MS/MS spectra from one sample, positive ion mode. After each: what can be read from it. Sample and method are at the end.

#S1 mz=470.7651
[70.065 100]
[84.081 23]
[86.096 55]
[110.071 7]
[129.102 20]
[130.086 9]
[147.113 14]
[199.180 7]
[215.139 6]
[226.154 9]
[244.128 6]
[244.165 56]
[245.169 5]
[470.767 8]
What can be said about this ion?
Low-mass fragments fit 147.113 C6H15N2O2+, 130.086 C6H12NO2+, 129.102 C6H13N2O+, 110.071 C5H8N3+, 86.096 C5H12N+, 84.081 C5H10N+, 70.065 C4H8N+. Possible markers: 86.096 (leucine or isoleucine immonium), 84.081 (lysine or pipecolate immonium), 70.065 (proline immonium). Observed at 199 s.

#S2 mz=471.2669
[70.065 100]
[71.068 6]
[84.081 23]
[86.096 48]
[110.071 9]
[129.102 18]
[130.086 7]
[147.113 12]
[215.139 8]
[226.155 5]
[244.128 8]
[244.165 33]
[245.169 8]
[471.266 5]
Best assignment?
Low-mass fragments fit 147.113 C6H15N2O2+, 130.086 C6H12NO2+, 129.102 C6H13N2O+, 110.071 C5H8N3+, 86.096 C5H12N+, 84.081 C5H10N+, 70.065 C4H8N+. Possible markers: 86.096 (leucine or isoleucine immonium), 84.081 (lysine or pipecolate immonium), 70.065 (proline immonium). Observed at 199 s.

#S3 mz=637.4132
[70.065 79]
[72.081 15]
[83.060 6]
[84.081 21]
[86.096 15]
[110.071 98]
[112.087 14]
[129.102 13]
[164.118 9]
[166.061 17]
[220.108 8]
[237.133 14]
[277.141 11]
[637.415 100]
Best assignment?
C29H53N10O6+; most likely C29H52N10O6 as [M+H]+. No structure assigned. Observed at 207 s.
Peak assignments: m/z 637.415 C29H53N10O6+ (precursor); m/z 277.141 C12H17N6O2+; m/z 220.108 C11H14N3O2+; m/z 166.061 C7H8N3O2+; m/z 164.118 C9H14N3+; m/z 129.102 C6H13N2O+; m/z 112.087 C5H10N3+; m/z 110.071 C5H8N3+; m/z 86.096 C5H12N+; m/z 84.081 C5H10N+; m/z 83.060 C4H7N2+; m/z 72.081 C4H10N+; m/z 70.065 C4H8N+

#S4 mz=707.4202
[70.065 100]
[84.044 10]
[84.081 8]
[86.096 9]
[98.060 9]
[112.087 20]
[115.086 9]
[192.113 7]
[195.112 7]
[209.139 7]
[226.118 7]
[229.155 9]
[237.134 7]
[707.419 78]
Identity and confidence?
Low-mass fragments fit 115.086 C5H11N2O+, 112.087 C5H10N3+, 98.060 C5H8NO+, 86.096 C5H12N+, 84.081 C5H10N+, 84.044 C4H6NO+, 70.065 C4H8N+. Possible markers: 70.065 (proline immonium). Observed at 211 s.

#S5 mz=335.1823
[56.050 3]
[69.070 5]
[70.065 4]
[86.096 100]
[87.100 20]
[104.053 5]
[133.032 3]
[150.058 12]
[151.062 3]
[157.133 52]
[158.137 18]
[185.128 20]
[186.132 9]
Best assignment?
C14H28N3O4S+; most likely C14H27N3O4S as [M+H]+. No structure assigned. What was isolated is the M+1 isotope of that ion. Observed at 216 s.

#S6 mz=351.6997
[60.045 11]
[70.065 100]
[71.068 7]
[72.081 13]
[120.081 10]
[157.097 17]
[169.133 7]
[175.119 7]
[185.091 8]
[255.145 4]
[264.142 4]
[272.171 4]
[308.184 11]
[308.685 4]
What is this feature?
Low-mass fragments fit 120.081 C8H10N+, 72.081 C4H10N+, 70.065 C4H8N+, 60.045 C2H6NO+. Possible markers: 70.065 (proline immonium). Observed at 219 s.

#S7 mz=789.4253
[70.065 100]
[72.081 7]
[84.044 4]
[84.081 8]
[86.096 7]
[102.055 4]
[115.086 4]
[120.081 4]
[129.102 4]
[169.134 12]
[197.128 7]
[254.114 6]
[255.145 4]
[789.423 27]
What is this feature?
Low-mass fragments fit 169.134 C9H17N2O+, 86.096 C5H12N+, 84.081 C5H10N+, 72.081 C4H10N+, 70.065 C4H8N+. Possible markers: 70.065 (proline immonium). Observed at 220 s.

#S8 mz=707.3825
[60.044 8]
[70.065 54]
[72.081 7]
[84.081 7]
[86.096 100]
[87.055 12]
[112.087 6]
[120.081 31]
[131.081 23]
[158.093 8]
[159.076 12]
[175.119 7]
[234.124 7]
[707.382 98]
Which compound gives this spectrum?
Low-mass fragments fit 159.076 C6H11N2O3+, 158.093 C6H12N3O2+, 131.081 C5H11N2O2+, 120.081 C8H10N+, 112.087 C5H10N3+, 87.055 C3H7N2O+, 86.096 C5H12N+, 84.081 C5H10N+, 72.081 C4H10N+, 70.065 C4H8N+, 60.044 C2H6NO+. Possible markers: 120.081 (phenylalanine immonium), 86.096 (leucine or isoleucine immonium), 70.065 (proline immonium). Observed at 221 s.

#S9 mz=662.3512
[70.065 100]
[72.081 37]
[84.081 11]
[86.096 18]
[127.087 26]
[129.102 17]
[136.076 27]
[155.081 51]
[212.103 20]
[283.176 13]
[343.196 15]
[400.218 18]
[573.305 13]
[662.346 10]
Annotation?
Low-mass fragments fit 155.081 C7H11N2O2+, 136.076 C8H10NO+, 129.102 C6H13N2O+, 127.087 C6H11N2O+, 86.096 C5H12N+, 84.081 C5H10N+, 72.081 C4H10N+, 70.065 C4H8N+. Possible markers: 136.076 (tyrosine immonium), 86.096 (leucine or isoleucine immonium), 70.065 (proline immonium). Observed at 221 s.

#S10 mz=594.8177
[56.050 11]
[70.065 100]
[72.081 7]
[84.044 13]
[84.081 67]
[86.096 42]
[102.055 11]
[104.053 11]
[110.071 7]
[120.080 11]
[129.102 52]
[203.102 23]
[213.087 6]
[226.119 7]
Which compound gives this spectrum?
Low-mass fragments fit 129.102 C6H13N2O+, 120.080 C8H10N+, 110.071 C5H8N3+, 102.055 C4H8NO2+, 86.096 C5H12N+, 84.081 C5H10N+, 84.044 C4H6NO+, 72.081 C4H10N+, 70.065 C4H8N+, 56.050 C3H6N+. Possible markers: 86.096 (leucine or isoleucine immonium), 84.081 (lysine or pipecolate immonium), 70.065 (proline immonium). Observed at 231 s.

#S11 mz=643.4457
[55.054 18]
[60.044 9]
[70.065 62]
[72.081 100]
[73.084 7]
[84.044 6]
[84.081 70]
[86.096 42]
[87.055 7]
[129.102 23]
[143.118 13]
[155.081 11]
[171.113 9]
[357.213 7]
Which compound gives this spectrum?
Ranked ion formulas (unconfirmed): C41H59N2O4+ (score 0.44, explains 90%). Low-mass fragments fit 171.113 C8H15N2O2+, 155.081 C7H11N2O2+, 143.118 C7H15N2O+, 129.102 C6H13N2O+, 87.055 C3H7N2O+, 86.096 C5H12N+, 84.081 C5H10N+, 84.044 C4H6NO+, 72.081 C4H10N+, 70.065 C4H8N+, 60.044 C2H6NO+, 55.054 C4H7+. Possible markers: 86.096 (leucine or isoleucine immonium), 84.081 (lysine or pipecolate immonium), 70.065 (proline immonium). Observed at 231 s.

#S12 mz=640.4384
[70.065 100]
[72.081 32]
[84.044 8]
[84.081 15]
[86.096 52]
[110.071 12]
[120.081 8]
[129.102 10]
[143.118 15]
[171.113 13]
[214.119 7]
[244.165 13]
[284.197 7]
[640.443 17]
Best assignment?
C31H58N7O7+; most likely C31H57N7O7 as [M+H]+. No structure assigned. Observed at 233 s.
Peak assignments: m/z 640.443 C31H58N7O7+ (precursor); m/z 284.197 C14H26N3O3+; m/z 244.165 C11H22N3O3+; m/z 214.119 C9H16N3O3+; m/z 171.113 C8H15N2O2+; m/z 143.118 C7H15N2O+; m/z 129.102 C6H13N2O+; m/z 120.081 C8H10N+; m/z 110.071 C5H8N3+; m/z 86.096 C5H12N+; m/z 84.081 C5H10N+; m/z 84.044 C4H6NO+; m/z 72.081 C4H10N+; m/z 70.065 C4H8N+

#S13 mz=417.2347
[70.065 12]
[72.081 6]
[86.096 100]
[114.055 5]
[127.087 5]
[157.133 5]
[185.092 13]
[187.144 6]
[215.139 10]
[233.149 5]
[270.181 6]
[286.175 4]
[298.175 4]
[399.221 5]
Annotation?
C18H33N4O7+; most likely C18H32N4O7 as [M+H]+. No structure assigned. This scan alone may not settle the call. Observed at 234 s.
Peak assignments: m/z 298.175 C14H24N3O4+; m/z 286.175 C13H24N3O4+; m/z 270.181 C13H24N3O3+; m/z 233.149 C10H21N2O4+; m/z 215.139 C10H19N2O3+; m/z 187.144 C9H19N2O2+; m/z 185.092 C8H13N2O3+; m/z 157.133 C8H17N2O+; m/z 127.087 C6H11N2O+; m/z 114.055 C5H8NO2+; m/z 86.096 C5H12N+; m/z 72.081 C4H10N+; m/z 70.065 C4H8N+

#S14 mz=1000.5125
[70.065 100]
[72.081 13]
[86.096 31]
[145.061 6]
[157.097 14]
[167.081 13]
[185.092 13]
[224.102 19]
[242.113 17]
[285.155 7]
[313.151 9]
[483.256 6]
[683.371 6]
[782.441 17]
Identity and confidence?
Low-mass fragments fit 167.081 C8H11N2O2+, 157.097 C7H13N2O2+, 145.061 C5H9N2O3+, 86.096 C5H12N+, 72.081 C4H10N+, 70.065 C4H8N+. Possible markers: 86.096 (leucine or isoleucine immonium), 70.065 (proline immonium). Observed at 240 s.

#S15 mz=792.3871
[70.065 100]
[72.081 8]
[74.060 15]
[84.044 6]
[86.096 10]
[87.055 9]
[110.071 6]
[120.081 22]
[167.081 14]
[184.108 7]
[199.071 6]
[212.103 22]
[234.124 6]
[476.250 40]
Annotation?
Ion formula probably C35H54N9O12+. Observed at 242 s.
Peak assignments: m/z 234.124 C12H16N3O2+; m/z 212.103 C9H14N3O3+; m/z 199.071 C8H11N2O4+; m/z 184.108 C8H14N3O2+; m/z 167.081 C8H11N2O2+; m/z 120.081 C8H10N+; m/z 110.071 C5H8N3+; m/z 87.055 C3H7N2O+; m/z 86.096 C5H12N+; m/z 84.044 C4H6NO+; m/z 74.060 C3H8NO+; m/z 72.081 C4H10N+; m/z 70.065 C4H8N+

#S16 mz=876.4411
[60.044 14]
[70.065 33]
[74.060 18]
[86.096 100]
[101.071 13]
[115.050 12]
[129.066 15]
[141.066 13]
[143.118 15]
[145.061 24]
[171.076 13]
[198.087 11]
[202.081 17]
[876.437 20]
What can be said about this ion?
Low-mass fragments fit 171.076 C7H11N2O3+, 145.061 C5H9N2O3+, 143.118 C7H15N2O+, 141.066 C6H9N2O2+, 129.066 C5H9N2O2+, 115.050 C4H7N2O2+, 101.071 C4H9N2O+, 86.096 C5H12N+, 74.060 C3H8NO+, 70.065 C4H8N+, 60.044 C2H6NO+. Possible markers: 70.065 (proline immonium). Observed at 243 s.

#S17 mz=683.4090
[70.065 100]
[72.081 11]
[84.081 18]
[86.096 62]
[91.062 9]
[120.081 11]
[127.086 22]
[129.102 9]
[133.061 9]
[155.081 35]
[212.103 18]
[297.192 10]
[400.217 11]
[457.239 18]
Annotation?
Ion formula probably C31H55N8O9+. Another ion of the same compound would help confirm this. Observed at 246 s.
Peak assignments: m/z 457.239 C19H33N6O7+; m/z 297.192 C14H25N4O3+; m/z 212.103 C9H14N3O3+; m/z 155.081 C7H11N2O2+; m/z 133.061 C4H9N2O3+; m/z 129.102 C6H13N2O+; m/z 127.086 C6H11N2O+; m/z 120.081 C8H10N+; m/z 86.096 C5H12N+; m/z 84.081 C5H10N+; m/z 72.081 C4H10N+; m/z 70.065 C4H8N+

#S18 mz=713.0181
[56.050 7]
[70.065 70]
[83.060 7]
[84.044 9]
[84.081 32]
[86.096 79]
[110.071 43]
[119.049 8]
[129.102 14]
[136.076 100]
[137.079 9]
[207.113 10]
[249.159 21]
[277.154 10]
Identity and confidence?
Low-mass fragments fit 136.076 C8H10NO+, 129.102 C6H13N2O+, 110.071 C5H8N3+, 86.096 C5H12N+, 84.081 C5H10N+, 84.044 C4H6NO+, 83.060 C4H7N2+, 70.065 C4H8N+, 56.050 C3H6N+. Possible markers: 136.076 (tyrosine immonium), 110.071 (histidine immonium), 86.096 (leucine or isoleucine immonium). Observed at 247 s.

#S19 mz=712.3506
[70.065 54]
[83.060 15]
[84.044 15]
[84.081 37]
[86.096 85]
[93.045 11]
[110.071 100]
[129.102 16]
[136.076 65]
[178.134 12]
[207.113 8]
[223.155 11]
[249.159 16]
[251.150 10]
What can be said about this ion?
Low-mass fragments fit 136.076 C8H10NO+, 129.102 C6H13N2O+, 110.071 C5H8N3+, 93.045 C5H5N2+, 86.096 C5H12N+, 84.081 C5H10N+, 84.044 C4H6NO+, 83.060 C4H7N2+, 70.065 C4H8N+. Possible markers: 136.076 (tyrosine immonium), 110.071 (histidine immonium), 86.096 (leucine or isoleucine immonium). Observed at 247 s.

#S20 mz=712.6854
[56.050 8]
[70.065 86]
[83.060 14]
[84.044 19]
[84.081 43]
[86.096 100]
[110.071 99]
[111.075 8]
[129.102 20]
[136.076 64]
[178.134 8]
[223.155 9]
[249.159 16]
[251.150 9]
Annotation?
Low-mass fragments fit 136.076 C8H10NO+, 129.102 C6H13N2O+, 110.071 C5H8N3+, 86.096 C5H12N+, 84.081 C5H10N+, 84.044 C4H6NO+, 83.060 C4H7N2+, 70.065 C4H8N+, 56.050 C3H6N+. Possible markers: 136.076 (tyrosine immonium), 110.071 (histidine immonium), 86.096 (leucine or isoleucine immonium). Observed at 249 s.

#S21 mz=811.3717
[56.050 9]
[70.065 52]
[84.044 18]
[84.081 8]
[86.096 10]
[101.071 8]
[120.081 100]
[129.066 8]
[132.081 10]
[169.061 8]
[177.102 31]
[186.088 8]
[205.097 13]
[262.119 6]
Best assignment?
Low-mass fragments fit 169.061 C7H9N2O3+, 132.081 C9H10N+, 129.066 C5H9N2O2+, 120.081 C8H10N+, 101.071 C4H9N2O+, 86.096 C5H12N+, 84.081 C5H10N+, 84.044 C4H6NO+, 70.065 C4H8N+, 56.050 C3H6N+. Possible markers: 120.081 (phenylalanine immonium), 84.044 (glutamate or glutamine fragment), 70.065 (proline immonium). Observed at 253 s.

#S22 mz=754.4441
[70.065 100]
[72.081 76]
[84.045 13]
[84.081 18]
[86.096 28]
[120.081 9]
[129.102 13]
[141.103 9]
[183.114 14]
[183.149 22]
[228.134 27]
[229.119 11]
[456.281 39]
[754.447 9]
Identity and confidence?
Low-mass fragments fit 129.102 C6H13N2O+, 86.096 C5H12N+, 84.081 C5H10N+, 84.045 C4H6NO+, 72.081 C4H10N+, 70.065 C4H8N+. Possible markers: 86.096 (leucine or isoleucine immonium), 84.081 (lysine or pipecolate immonium), 70.065 (proline immonium). Observed at 258 s.

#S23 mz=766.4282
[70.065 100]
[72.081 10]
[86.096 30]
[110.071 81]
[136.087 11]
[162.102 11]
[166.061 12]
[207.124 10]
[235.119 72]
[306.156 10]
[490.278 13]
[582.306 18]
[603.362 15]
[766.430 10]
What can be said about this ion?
Low-mass fragments fit 162.102 C9H12N3+, 136.087 C7H10N3+, 110.071 C5H8N3+, 86.096 C5H12N+, 72.081 C4H10N+, 70.065 C4H8N+. Possible markers: 110.071 (histidine immonium), 86.096 (leucine or isoleucine immonium), 70.065 (proline immonium). Observed at 258 s.

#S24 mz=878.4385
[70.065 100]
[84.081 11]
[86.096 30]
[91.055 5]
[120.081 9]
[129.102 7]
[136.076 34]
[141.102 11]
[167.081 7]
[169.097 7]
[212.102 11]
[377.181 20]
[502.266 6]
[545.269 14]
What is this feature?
Low-mass fragments fit 169.097 C8H13N2O2+, 167.081 C8H11N2O2+, 141.102 C7H13N2O+, 136.076 C8H10NO+, 129.102 C6H13N2O+, 120.081 C8H10N+, 91.055 C7H7+, 86.096 C5H12N+, 84.081 C5H10N+, 70.065 C4H8N+. Possible markers: 136.076 (tyrosine immonium), 86.096 (leucine or isoleucine immonium), 70.065 (proline immonium). Observed at 258 s.

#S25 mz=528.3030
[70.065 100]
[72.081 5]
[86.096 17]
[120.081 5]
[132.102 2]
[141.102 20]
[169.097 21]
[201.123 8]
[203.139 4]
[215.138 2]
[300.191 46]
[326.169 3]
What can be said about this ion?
C24H42N5O8+; most likely C24H41N5O8 as [M+H]+. No structure assigned. Class: Polypeptides. Observed at 260 s.
Peak assignments: m/z 300.191 C14H26N3O4+; m/z 201.123 C9H17N2O3+; m/z 169.097 C8H13N2O2+; m/z 141.102 C7H13N2O+; m/z 120.081 C8H10N+; m/z 86.096 C5H12N+; m/z 72.081 C4H10N+; m/z 70.065 C4H8N+

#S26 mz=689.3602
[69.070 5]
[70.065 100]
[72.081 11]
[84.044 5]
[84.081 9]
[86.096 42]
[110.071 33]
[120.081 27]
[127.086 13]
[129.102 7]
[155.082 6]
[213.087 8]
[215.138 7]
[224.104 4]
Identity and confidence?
Low-mass fragments fit 155.082 C7H11N2O2+, 129.102 C6H13N2O+, 127.086 C6H11N2O+, 120.081 C8H10N+, 110.071 C5H8N3+, 86.096 C5H12N+, 84.081 C5H10N+, 72.081 C4H10N+, 70.065 C4H8N+. Possible markers: 120.081 (phenylalanine immonium), 110.071 (histidine immonium), 86.096 (leucine or isoleucine immonium). Observed at 260 s.

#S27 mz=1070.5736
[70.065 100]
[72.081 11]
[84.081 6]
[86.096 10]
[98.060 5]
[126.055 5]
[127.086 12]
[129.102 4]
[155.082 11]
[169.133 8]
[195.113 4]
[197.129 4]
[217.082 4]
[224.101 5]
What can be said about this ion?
Low-mass fragments fit 169.133 C9H17N2O+, 155.082 C7H11N2O2+, 127.086 C6H11N2O+, 98.060 C5H8NO+, 86.096 C5H12N+, 84.081 C5H10N+, 72.081 C4H10N+, 70.065 C4H8N+. Possible markers: 70.065 (proline immonium). Observed at 261 s.

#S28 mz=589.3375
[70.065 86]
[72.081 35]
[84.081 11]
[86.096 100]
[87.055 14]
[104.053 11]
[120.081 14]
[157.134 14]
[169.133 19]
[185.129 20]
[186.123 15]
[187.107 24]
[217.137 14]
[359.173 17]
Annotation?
C26H49N6O7S+; most likely C26H48N6O7S as [M+H]+. No structure assigned. Class: Carboxylic acids and derivatives. This scan alone may not settle the call. Observed at 263 s.
Peak assignments: m/z 217.137 C10H21N2OS+; m/z 187.107 C8H15N2O3+; m/z 186.123 C8H16N3O2+; m/z 185.129 C9H17N2O2+; m/z 169.133 C9H17N2O+; m/z 157.134 C8H17N2O+; m/z 120.081 C8H10N+; m/z 104.053 C4H10NS+; m/z 87.055 C3H7N2O+; m/z 86.096 C5H12N+; m/z 84.081 C5H10N+; m/z 72.081 C4H10N+; m/z 70.065 C4H8N+

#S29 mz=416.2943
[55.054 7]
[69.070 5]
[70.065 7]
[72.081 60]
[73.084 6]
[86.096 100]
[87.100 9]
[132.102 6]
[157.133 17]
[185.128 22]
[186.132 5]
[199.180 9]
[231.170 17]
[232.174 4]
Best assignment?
C20H39N4O5+; most likely C20H38N4O5 as [M+H]+. No structure assigned. Class: Polypeptides. What was isolated is the M+1 isotope of that ion. Observed at 265 s.

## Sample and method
Species: Mus musculus
Instrument: Q Exactive
Extract: 70% methanol
Material: feces
Genotype: wild type
Dataset: BAAT knockout mouse metabolome
Keywords: Mouse, bile acid, BAAT
